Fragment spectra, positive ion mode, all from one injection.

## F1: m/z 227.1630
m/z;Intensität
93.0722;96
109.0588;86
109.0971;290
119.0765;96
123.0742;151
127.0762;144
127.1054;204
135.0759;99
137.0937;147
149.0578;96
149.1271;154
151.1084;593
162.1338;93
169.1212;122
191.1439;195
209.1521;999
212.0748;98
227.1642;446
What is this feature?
Ion C13H23O3+, likely [M+H]+ of C13H22O3; structure open. Eluted at 2.7 min.

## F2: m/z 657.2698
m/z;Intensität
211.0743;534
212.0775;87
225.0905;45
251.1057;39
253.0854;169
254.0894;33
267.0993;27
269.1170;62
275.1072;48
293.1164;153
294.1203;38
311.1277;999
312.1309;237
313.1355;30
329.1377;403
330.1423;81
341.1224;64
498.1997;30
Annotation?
Ion formula probably C38H41O10+. Class: Diarylheptanoids. Confidence 0.83. Eluted at 2.9 min.
Peaks: 211.0743 C14H11O2+; 225.0905 C15H13O2+; 253.0854 C16H13O3+; 269.1170 C17H17O3+; 275.1072 C19H15O2+; 293.1164 C19H17O3+; 311.1277 C19H19O4+; 329.1377 C19H21O5+; 341.1224 C16H21O8+

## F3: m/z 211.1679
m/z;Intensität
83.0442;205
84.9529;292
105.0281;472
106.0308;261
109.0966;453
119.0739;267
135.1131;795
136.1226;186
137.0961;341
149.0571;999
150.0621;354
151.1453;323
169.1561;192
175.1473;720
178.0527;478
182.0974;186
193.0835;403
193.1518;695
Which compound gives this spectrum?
The ion is C13H23O2+. This scan alone may not settle the call. Eluted at 2.8 min.

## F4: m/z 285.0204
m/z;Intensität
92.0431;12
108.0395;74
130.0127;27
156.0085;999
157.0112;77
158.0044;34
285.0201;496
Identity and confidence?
[M+H]+ of C10H9ClN4O2S, probably Sulfachloropyridazine, Nc1ccc(S(=O)(=O)Nc2ccc(Cl)nn2)cc1. Class: Benzene and substituted derivatives. Confidence 0.90. Eluted at 2.6 min.
Candidates for C10H9ClN4O2S [M+H]+, with the chance of each: Sulfachloropyridazine, Nc1ccc(S(=O)(=O)Nc2ccc(Cl)nn2)cc1: 90%; Sulfaclozine, Nc1ccc(S(=O)(=O)Nc2cncc(Cl)n2)cc1: 4%; not listed: 6%

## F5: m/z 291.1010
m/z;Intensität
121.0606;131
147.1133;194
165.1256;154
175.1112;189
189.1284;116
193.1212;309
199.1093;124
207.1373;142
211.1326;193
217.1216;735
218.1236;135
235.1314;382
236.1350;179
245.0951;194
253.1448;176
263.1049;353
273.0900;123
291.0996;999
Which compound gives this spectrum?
The ion is C19H15O3+. This scan alone may not settle the call. Some main peaks are unassigned, so the spectrum may be mixed. Eluted at 2.8 min.

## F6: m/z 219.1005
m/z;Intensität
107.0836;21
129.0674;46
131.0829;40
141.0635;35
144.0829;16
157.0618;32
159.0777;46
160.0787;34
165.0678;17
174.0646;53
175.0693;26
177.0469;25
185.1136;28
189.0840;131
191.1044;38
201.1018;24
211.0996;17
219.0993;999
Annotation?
The ion is C13H15O3+. This scan alone may not settle the call. Eluted at 2.7 min.

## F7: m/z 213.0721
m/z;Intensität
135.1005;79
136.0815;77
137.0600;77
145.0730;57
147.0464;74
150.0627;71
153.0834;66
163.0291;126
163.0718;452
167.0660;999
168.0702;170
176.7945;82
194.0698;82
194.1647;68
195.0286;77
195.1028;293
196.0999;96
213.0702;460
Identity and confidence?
Losses from the precursor: CH2O2 to 167.0660. No confident formula. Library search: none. Eluted at 2.5 min.

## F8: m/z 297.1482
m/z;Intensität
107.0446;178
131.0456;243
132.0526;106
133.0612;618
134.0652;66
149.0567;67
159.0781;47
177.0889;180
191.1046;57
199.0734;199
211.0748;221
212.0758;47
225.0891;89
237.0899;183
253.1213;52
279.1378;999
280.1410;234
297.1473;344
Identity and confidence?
Ion formula probably C19H21O3+. This scan alone may not settle the call. Confidence 0.89. Eluted at 2.9 min.
Peaks: 159.0781 C11H11O+; 177.0889 C11H13O2+; 191.1046 C12H15O2+; 199.0734 C13H11O2+; 211.0748 C14H11O2+; 225.0891 C15H13O2+; 237.0899 C16H13O2+; 253.1213 C17H17O2+; 279.1378 C19H19O2+; 297.1473 C19H21O3+ precursor

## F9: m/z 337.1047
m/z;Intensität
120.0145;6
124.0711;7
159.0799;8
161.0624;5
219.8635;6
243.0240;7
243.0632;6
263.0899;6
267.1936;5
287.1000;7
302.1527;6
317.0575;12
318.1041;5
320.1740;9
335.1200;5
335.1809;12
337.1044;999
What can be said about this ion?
The ion is C18H18NaO5+. Another ion of the same compound would help confirm this. Eluted at 2.8 min.

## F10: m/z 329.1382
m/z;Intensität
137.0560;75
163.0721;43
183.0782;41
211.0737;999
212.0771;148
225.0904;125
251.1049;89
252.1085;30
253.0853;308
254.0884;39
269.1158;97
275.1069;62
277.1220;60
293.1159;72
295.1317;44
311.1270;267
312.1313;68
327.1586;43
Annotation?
[M+H]+ of C19H20O5; a weak lead is O=C1CCc2ccc(O)c(c2)-c2cc(ccc2O)CC(O)C(O)C1 or something close to it. Confidence 0.50. Eluted at 2.9 min.
Peaks: 183.0782 C13H11O+; 211.0737 C14H11O2+; 225.0904 C15H13O2+; 251.1049 C17H15O2+; 253.0853 C16H13O3+; 269.1158 C17H17O3+; 275.1069 C19H15O2+; 293.1159 C19H17O3+; 311.1270 C19H19O4+
Candidates for C19H20O5 [M+H]+, with the chance of each: O=C1CCc2ccc(O)c(c2)-c2cc(ccc2O)CC(O)C(O)C1: 34%; Casuarinondiol, O=C1CCC(O)Cc2ccc(O)c(c2)-c2cc(ccc2O)CC1O: 5%; not listed: 61%

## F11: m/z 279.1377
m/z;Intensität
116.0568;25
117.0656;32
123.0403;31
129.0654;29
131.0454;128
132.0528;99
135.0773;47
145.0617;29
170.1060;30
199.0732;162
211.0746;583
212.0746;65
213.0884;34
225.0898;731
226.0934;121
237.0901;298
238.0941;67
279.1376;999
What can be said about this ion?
Ion C19H19O2+, likely [M+H]+ of C19H18O2; structure open. This scan alone may not settle the call. Confidence 0.79. Eluted at 2.9 min.
Peaks: 199.0732 C13H11O2+; 211.0746 C14H11O2+; 213.0884 C14H13O2+; 225.0898 C15H13O2+; 237.0901 C16H13O2+; 279.1376 C19H19O2+ precursor

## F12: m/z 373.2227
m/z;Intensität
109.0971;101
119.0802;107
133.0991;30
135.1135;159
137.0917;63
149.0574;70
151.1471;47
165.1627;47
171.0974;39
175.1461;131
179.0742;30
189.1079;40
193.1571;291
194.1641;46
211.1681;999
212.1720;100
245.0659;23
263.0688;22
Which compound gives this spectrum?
[M+H]+ of C19H32O7; a weak lead is CC1=C(CCC(C)OC2OC(CO)C(O)C(O)C2O)C(C)(C)CC(=O)C1 or something close to it. Class: Fatty Acyls. Confidence 0.54. Eluted at 2.8 min.
Peaks: 149.0574 C9H9O2+; 151.1471 C11H19+; 165.1627 C12H21+; 175.1461 C13H19+; 193.1571 C13H21O+; 211.1681 C13H23O2+
Candidates for C19H32O7 [M+H]+, with the chance of each: CC1=C(CCC(C)OC2OC(CO)C(O)C(O)C2O)C(C)(C)CC(=O)C1: 54%; not listed: 46%

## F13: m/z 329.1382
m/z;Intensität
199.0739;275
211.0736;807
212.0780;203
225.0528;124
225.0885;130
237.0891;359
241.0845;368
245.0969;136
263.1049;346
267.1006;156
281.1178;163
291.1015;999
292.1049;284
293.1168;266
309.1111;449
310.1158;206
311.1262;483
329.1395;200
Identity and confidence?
The ion is C19H21O5+. Confidence 1.00. Eluted at 2.8 min.
Peaks: 199.0739 C13H11O2+; 211.0736 C14H11O2+; 225.0528 C14H9O3+; 225.0885 C15H13O2+; 237.0891 C16H13O2+; 241.0845 C15H13O3+; 245.0969 C18H13O+; 263.1049 C18H15O2+; 267.1006 C17H15O3+; 281.1178 C18H17O3+; 293.1168 C19H17O3+; 311.1262 C19H19O4+; 329.1395 C19H21O5+ precursor

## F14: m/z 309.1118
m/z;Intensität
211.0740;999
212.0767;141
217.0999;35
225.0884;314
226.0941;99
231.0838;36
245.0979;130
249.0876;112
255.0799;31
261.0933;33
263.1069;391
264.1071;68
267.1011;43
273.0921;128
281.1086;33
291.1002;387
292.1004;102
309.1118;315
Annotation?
Ion C19H17O4+, likely [M+H]+ of C19H16O4; structure open. Confidence 0.84. Eluted at 2.6 min.
Peaks: 211.0740 C14H11O2+; 225.0884 C15H13O2+; 249.0876 C17H13O2+; 263.1069 C18H15O2+; 267.1011 C17H15O3+; 273.0921 C19H13O2+; 291.1002 C19H15O3+; 309.1118 C19H17O4+ precursor
Candidates for C19H16O4 [M+H]+, with the chance of each: O=C1C=Cc2ccc(O)c(c2)-c2cc(ccc2O)CCC(=O)C1 (in silico): 13%; O=C1C=CC(=O)Cc2ccc(O)c(c2)-c2cc(ccc2O)CC1 (in silico): 4%; not listed: 83%

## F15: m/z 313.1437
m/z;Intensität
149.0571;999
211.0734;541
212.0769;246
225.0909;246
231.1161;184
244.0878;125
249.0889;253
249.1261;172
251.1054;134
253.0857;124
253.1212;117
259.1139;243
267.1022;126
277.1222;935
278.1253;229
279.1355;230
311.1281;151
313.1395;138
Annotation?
The ion is C19H21O4+. Confidence 1.00. Eluted at 2.9 min.
Peaks: 211.0734 C14H11O2+; 225.0909 C15H13O2+; 231.1161 C18H15+; 249.0889 C17H13O2+; 249.1261 C18H17O+; 251.1054 C17H15O2+; 253.0857 C16H13O3+; 253.1212 C17H17O2+; 267.1022 C17H15O3+; 277.1222 C19H17O2+; 313.1395 C19H21O4+ precursor

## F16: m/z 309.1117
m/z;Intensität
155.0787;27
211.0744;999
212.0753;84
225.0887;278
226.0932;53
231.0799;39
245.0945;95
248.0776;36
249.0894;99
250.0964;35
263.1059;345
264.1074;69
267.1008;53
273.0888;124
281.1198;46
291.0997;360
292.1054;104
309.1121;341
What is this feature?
Ion C19H17O4+, likely [M+H]+ of C19H16O4; structure open. Confidence 0.84. Eluted at 2.6 min.
Peaks: 211.0744 C14H11O2+; 225.0887 C15H13O2+; 245.0945 C18H13O+; 249.0894 C17H13O2+; 263.1059 C18H15O2+; 267.1008 C17H15O3+; 273.0888 C19H13O2+; 291.0997 C19H15O3+; 309.1121 C19H17O4+ precursor
Candidates for C19H16O4 [M+H]+, with the chance of each: O=C1C=Cc2ccc(O)c(c2)-c2cc(ccc2O)CCC(=O)C1 (in silico): 13%; O=C1C=CC(=O)Cc2ccc(O)c(c2)-c2cc(ccc2O)CC1 (in silico): 4%; not listed: 83%

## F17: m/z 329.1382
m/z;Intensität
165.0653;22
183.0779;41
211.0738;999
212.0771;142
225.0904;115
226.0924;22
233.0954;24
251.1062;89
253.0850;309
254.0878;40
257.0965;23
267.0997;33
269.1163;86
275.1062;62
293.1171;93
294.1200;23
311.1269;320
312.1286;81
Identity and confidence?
[M+H]+ of C19H20O5; a weak lead is O=C1CCc2ccc(O)c(c2)-c2cc(ccc2O)CC(O)C(O)C1 or something close to it. Confidence 0.51. Eluted at 2.9 min.
Peaks: 183.0779 C13H11O+; 211.0738 C14H11O2+; 225.0904 C15H13O2+; 251.1062 C17H15O2+; 253.0850 C16H13O3+; 269.1163 C17H17O3+; 275.1062 C19H15O2+; 293.1171 C19H17O3+; 311.1269 C19H19O4+
Candidates for C19H20O5 [M+H]+, with the chance of each: O=C1CCc2ccc(O)c(c2)-c2cc(ccc2O)CC(O)C(O)C1: 34%; Casuarinondiol, O=C1CCC(O)Cc2ccc(O)c(c2)-c2cc(ccc2O)CC1O: 5%; not listed: 61%

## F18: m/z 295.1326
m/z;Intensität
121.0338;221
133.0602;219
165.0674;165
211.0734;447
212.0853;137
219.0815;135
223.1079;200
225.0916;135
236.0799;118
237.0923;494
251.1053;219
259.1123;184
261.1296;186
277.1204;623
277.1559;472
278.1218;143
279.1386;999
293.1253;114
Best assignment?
Ion formula probably C19H19O3+. Eluted at 2.9 min.

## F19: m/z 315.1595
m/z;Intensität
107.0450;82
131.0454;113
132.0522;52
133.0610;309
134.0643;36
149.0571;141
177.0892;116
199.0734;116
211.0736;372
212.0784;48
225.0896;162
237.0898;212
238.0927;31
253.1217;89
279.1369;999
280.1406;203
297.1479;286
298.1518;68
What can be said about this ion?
[M+H]+ of C19H22O4; a weak lead is Oc1ccc2cc1Oc1ccc(cc1)CCC(O)CC(O)CC2 or something close to it. Confidence 0.51. Eluted at 2.9 min.
Peaks: 177.0892 C11H13O2+; 199.0734 C13H11O2+; 211.0736 C14H11O2+; 225.0896 C15H13O2+; 237.0898 C16H13O2+; 253.1217 C17H17O2+; 279.1369 C19H19O2+; 297.1479 C19H21O3+
Candidates for C19H22O4 [M+H]+, with the chance of each: Oc1ccc2cc1Oc1ccc(cc1)CCC(O)CC(O)CC2: 32%; Oc1ccc2cc1Oc1ccc(cc1)CCCCC(O)C(O)C2 (in silico): 4%; Oc1ccc2cc1Oc1ccc(cc1)C(O)CCCC(O)CC2: 4%; Oc1ccc2cc1Oc1ccc(cc1)C(O)CC(O)CCCC2: 3%; not listed: 57%

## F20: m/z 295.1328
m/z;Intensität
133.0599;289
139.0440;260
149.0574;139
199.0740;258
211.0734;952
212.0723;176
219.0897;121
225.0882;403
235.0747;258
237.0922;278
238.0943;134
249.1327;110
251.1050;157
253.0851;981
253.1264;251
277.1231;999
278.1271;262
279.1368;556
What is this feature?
Ion formula probably C19H19O3+. Confidence 0.68. Eluted at 2.7 min.
Peaks: 149.0574 C9H9O2+; 199.0740 C13H11O2+; 211.0734 C14H11O2+; 225.0882 C15H13O2+; 235.0747 C16H11O2+; 237.0922 C16H13O2+; 251.1050 C17H15O2+; 253.0851 C16H13O3+; 277.1231 C19H17O2+

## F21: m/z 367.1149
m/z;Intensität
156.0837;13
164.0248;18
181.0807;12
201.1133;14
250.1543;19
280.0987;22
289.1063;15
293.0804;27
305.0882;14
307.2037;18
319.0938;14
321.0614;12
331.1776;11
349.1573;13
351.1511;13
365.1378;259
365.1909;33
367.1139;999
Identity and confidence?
Ion formula probably C19H20NaO6+. Another ion of the same compound would help confirm this. Eluted at 2.6 min.

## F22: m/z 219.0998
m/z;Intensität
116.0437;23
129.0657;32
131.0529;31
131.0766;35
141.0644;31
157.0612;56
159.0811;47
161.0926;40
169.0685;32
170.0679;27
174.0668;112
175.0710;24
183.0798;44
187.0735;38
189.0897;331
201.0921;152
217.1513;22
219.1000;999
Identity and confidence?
Ion C13H15O3+, likely [M+H]+ of C13H14O3; structure open. This scan alone may not settle the call. Confidence 0.71. Eluted at 2.7 min.
Peaks: 159.0811 C11H11O+; 183.0798 C13H11O+; 187.0735 C12H11O2+; 189.0897 C12H13O2+; 201.0921 C13H13O2+; 219.1000 C13H15O3+ precursor
Candidates for C13H16O4 [M+H-H2O]+, with the chance of each: CC(=O)c1ccc2c(c1)C(O)C(C(C)(C)O)O2: 12%; not listed: 88%

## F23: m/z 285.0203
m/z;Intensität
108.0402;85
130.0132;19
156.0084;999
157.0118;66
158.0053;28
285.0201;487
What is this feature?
[M+H]+ of C10H9ClN4O2S, probably Sulfachloropyridazine, Nc1ccc(S(=O)(=O)Nc2ccc(Cl)nn2)cc1. Class: Benzene and substituted derivatives. Confidence 0.90. Eluted at 2.6 min.
Candidates for C10H9ClN4O2S [M+H]+, with the chance of each: Sulfachloropyridazine, Nc1ccc(S(=O)(=O)Nc2ccc(Cl)nn2)cc1: 90%; Sulfaclozine, Nc1ccc(S(=O)(=O)Nc2cncc(Cl)n2)cc1: 4%; not listed: 6%

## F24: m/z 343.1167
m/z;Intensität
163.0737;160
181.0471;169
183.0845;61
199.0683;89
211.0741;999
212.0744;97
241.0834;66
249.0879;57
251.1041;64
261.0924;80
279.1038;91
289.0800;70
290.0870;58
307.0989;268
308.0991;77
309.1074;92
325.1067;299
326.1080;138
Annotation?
Ion formula probably C19H19O6+. Confidence 0.60. Eluted at 2.6 min.
Peaks: 163.0737 C10H11O2+; 181.0471 C9H9O4+; 211.0741 C14H11O2+; 241.0834 C15H13O3+; 249.0879 C17H13O2+; 251.1041 C17H15O2+; 261.0924 C18H13O2+; 325.1067 C19H17O5+

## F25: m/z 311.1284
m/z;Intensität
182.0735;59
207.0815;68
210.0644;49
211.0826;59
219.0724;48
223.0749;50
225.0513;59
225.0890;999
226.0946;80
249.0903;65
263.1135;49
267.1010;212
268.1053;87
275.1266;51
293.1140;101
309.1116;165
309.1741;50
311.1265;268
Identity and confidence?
Ion formula probably C19H19O4+. Confidence 0.61. Eluted at 2.7 min.
Peaks: 207.0815 C15H11O+; 223.0749 C15H11O2+; 225.0513 C14H9O3+; 225.0890 C15H13O2+; 249.0903 C17H13O2+; 267.1010 C17H15O3+; 293.1140 C19H17O3+; 311.1265 C19H19O4+ precursor

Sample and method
Organism or sample type: Homo sapiens
Acquired on: maXis
Study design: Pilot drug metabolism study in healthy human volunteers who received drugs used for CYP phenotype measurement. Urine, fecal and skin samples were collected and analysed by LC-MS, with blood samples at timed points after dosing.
Clinical group: healthy
Material: skin
Dataset: DrugMetabolism
